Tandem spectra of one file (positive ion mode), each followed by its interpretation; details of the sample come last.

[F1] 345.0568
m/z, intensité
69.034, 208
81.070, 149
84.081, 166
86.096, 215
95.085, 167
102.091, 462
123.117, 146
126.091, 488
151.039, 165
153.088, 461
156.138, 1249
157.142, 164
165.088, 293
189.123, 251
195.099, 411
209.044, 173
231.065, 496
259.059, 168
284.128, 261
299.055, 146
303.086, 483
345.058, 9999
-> Low-mass fragments fit 126.091 C7H12NO+, 123.117 C9H15+, 102.091 C5H12NO+, 95.085 C7H11+, 86.096 C5H12N+, 84.081 C5H10N+, 81.070 C6H9+, 69.034 C4H5O+. Commonly read as 86.096 (leucine or isoleucine immonium), though other structures fit. Retention 3.0 min.

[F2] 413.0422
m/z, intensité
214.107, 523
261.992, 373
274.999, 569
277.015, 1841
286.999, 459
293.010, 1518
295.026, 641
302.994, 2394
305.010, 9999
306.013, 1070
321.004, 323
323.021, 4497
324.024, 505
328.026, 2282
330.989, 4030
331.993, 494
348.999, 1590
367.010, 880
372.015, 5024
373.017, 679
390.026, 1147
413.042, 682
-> Reads as iron adduct ion (FeC18H17N2O6+). Retention 3.0 min.

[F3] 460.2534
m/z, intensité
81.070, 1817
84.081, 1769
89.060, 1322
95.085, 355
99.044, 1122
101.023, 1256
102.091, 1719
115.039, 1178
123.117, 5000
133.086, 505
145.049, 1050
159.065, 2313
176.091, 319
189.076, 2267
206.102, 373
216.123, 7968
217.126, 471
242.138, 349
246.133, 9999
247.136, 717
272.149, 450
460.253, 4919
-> C22H38NO9+; most likely C22H37NO9 as [M+H]+. No structure assigned. Retention 3.0 min.
Possible structures for C22H37NO9 [M+H]+ (probability): COC(=O)CCC(=O)OC1CC(C)(C)N(CCOC(=O)CCC(=O)OCCO)C(C)(C)C1 (in silico): 0.20; none of these: 0.80
Peak formulas, by exact mass: 460.253 = C22H38NO9+ precursor; 272.149 = C13H22NO5+; 246.133 = C11H20NO5+; 216.123 = C10H18NO4+; 189.076 = C8H13O5+; 159.065 = C7H11O4+; 145.049 = C6H9O4+; 133.086 = C6H13O3+; 123.117 = C9H15+; 115.039 = C5H7O3+; 102.091 = C5H12NO+; 101.023 = C4H5O3+; 99.044 = C5H7O2+; 89.060 = C4H9O2+; 84.081 = C5H10N+; 81.070 = C6H9+

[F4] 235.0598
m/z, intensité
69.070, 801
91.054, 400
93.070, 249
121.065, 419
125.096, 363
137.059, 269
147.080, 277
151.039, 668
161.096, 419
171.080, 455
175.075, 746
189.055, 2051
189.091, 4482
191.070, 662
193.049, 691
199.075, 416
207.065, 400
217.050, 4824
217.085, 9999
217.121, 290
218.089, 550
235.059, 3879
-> C12H11O5+; most likely C12H10O5 as [M+H]+. No structure assigned. Retention 3.0 min.

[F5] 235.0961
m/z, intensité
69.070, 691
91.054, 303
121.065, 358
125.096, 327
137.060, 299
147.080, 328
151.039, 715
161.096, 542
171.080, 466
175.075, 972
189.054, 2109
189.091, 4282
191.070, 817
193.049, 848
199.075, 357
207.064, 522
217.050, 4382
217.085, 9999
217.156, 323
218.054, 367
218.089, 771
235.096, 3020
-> C13H15O4+; most likely C13H14O4 as [M+H]+. No structure assigned. Retention 3.0 min.
Peak formulas, by exact mass: 235.096 = C13H15O4+ precursor; 217.085 = C13H13O3+ (H2O lost); 207.064 = C11H11O4+ (C2H4 lost); 193.049 = C10H9O4+ (C3H6 lost); 191.070 = C11H11O3+ (C2H4O lost); 189.091 = C12H13O2+ (CH2O2 lost); 189.054 = C11H9O3+ (C2H6O lost); 175.075 = C11H11O2+ (C2H4O2 lost); 171.080 = C12H11O+ (CH2O2 + H2O lost); 161.096 = C11H13O+ (C2H2O3 lost); 151.039 = C8H7O3+ (C5H8O lost); 69.070 = C5H9+

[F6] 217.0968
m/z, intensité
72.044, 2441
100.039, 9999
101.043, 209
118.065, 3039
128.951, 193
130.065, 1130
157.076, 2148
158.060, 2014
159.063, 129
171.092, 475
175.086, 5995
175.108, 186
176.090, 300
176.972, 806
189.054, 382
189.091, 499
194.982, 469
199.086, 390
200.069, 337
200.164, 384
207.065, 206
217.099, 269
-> Likely N-Acetyl-beta-oxotryptamine, CC(=O)NCC(=O)c1c[nH]c2ccccc12 (C12H12N2O2, [M+H]+). Class: Indoles and derivatives. Retention 3.0 min.
Possible structures for C12H12N2O2 [M+H]+ (probability): N-Acetyl-beta-oxotryptamine, CC(=O)NCC(=O)c1c[nH]c2ccccc12: 0.70; N-[(1S)-1-(1H-indol-3-yl)-2-oxoethyl]acetamide, CC(=O)NC(C=O)c1c[nH]c2ccccc12: 0.04; none of these: 0.26
Peak formulas, by exact mass: 175.086 = C10H11N2O+ (C2H2O lost); 171.092 = C11H11N2+ (CH2O2 lost); 158.060 = C10H8NO+ from *CC(=O)c1c[nH]c2ccccc12; 157.076 = C10H9N2+ (C2H4O2 lost); 130.065 = C9H8N+ indolylmethyl (quinolinium); 118.065 = C8H8N+ from *c1c[nH]c2ccccc12; 100.039 = C4H6NO2+ from *C(=O)CNC(C)=O; 72.044 = C3H6NO+

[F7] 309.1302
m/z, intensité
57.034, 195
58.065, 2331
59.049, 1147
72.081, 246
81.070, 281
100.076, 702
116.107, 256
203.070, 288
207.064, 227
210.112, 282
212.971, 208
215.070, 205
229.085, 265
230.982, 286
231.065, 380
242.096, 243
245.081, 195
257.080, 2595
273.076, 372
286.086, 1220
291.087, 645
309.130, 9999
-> Best ion formula, uncertain: C14H22NaO6+. This scan alone may not settle the call. Retention 3.1 min.

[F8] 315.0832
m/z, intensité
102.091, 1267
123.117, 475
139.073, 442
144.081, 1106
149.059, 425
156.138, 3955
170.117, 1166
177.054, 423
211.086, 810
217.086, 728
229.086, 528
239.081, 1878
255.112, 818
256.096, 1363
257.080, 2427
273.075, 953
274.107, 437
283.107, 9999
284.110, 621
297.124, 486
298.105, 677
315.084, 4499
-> Best ion formula, uncertain: C15H16NaO6+. Another ion of the same compound would help confirm this. Much of the strong signal is not assigned to this ion. Retention 3.1 min.

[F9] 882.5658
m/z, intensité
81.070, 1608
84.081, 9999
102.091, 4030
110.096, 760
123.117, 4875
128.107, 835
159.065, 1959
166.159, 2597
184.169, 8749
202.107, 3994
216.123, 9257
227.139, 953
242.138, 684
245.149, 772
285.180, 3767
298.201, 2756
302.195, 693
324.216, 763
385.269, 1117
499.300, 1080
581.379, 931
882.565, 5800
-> Low-mass fragments fit 166.159 C11H20N+, 159.065 C7H11O4+, 128.107 C7H14NO+, 123.117 C9H15+, 110.096 C7H12N+, 102.091 C5H12NO+, 84.081 C5H10N+, 81.070 C6H9+. Commonly read as 84.081 (lysine or pipecolate immonium), though other structures fit. Retention 3.1 min.

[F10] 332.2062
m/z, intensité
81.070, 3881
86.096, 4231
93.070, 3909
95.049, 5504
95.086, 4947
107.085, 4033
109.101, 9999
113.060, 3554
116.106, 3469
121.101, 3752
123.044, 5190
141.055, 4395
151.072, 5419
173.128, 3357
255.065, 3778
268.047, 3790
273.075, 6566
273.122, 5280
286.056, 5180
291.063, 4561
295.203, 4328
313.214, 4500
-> Best ion formula, uncertain: C16H30NO6+. This scan alone may not settle the call. Retention 3.1 min.
Peak formulas, by exact mass: 141.055 = C7H9O3+; 123.044 = C7H7O2+; 113.060 = C6H9O2+; 109.101 = C8H13+; 107.085 = C8H11+; 95.086 = C7H11+; 95.049 = C6H7O+; 93.070 = C7H9+; 81.070 = C6H9+

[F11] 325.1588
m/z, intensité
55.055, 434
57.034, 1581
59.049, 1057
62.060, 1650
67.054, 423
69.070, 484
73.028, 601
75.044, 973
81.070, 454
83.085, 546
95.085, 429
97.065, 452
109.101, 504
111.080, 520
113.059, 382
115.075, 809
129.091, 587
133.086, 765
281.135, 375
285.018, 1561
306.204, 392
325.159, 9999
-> [M+Na]+ of C11H22N6O4; best candidate, uncertain: COCN(COC)c1nc(N)nc(N(COC)COC)n1. Another ion of the same compound would help confirm this. Retention 3.1 min.
Peak formulas, by exact mass: 325.159 = C11H22N6NaO4+ precursor; 133.086 = C6H13O3+; 129.091 = C7H13O2+; 115.075 = C6H11O2+; 113.059 = C6H9O2+; 111.080 = C7H11O+; 97.065 = C6H9O+; 95.085 = C7H11+; 83.085 = C6H11+; 81.070 = C6H9+; 75.044 = C3H7O2+; 73.028 = C3H5O2+; 69.070 = C5H9+; 67.054 = C5H7+; 62.060 = C2H8NO+; 59.049 = C3H7O+; 57.034 = C3H5O+; 55.055 = C4H7+

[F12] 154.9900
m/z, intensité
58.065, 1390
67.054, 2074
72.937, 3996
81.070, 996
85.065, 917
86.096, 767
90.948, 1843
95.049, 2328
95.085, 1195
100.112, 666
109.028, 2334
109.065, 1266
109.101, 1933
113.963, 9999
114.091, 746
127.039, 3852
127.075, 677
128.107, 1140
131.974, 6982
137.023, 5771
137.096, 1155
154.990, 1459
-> Reads as iron adduct ion (FeC4H7N2O+). Retention 3.1 min.

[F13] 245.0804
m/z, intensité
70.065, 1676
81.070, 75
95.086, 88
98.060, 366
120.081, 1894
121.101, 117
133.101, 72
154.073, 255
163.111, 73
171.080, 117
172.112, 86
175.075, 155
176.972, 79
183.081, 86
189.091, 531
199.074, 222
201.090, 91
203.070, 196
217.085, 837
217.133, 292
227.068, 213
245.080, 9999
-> Mass differences fit CO to 217.085, C2H2O to 203.070, CH2O2 to 199.074. Low-mass fragments fit 98.060 C5H8NO+, 70.065 C4H8N+. Commonly read as 70.065 (proline immonium), though other structures fit. Retention 3.1 min.

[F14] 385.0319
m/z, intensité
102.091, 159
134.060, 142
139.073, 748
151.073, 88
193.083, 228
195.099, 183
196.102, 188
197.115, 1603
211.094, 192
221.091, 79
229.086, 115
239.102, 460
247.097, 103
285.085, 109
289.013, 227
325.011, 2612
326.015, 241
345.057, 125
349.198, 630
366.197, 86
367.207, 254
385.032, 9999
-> C14H16Cl2N2NaO5+; most likely C14H16Cl2N2O5 as [M+Na]+. No structure assigned. Another ion of the same compound would help confirm this. Retention 3.1 min.
Peak formulas, by exact mass: 385.032 = C14H16Cl2N2NaO5+ precursor; 325.011 = C12H12Cl2N2NaO3+ (C2H4O2 lost); 289.013 = C11H11Cl2N2O3+ (C3H5NaO2 lost); 239.102 = C11H15N2O4+; 193.083 = C9H14NaO3+; 139.073 = C6H12NaO2+; 134.060 = C8H8NO+; 102.091 = C5H12NO+

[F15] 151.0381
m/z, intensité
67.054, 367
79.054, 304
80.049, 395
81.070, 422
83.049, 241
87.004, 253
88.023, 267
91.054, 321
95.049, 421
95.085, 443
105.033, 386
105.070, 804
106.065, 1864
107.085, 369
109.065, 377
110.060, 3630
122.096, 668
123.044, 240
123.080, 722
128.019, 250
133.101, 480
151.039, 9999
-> Best ion formula, uncertain: C8H7O3+. This scan alone may not settle the call. Retention 3.1 min.

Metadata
Organism or sample type: Alternaria
Instrument: Q Exactive
Extract: ethyl acetate
Time: 3 weeks
Material: fungal culture extract
Method: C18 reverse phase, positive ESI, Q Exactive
Dataset: Chemical and Genetic Fungal Diversity
Keywords: LCMS, ALTERNARIA
Accession: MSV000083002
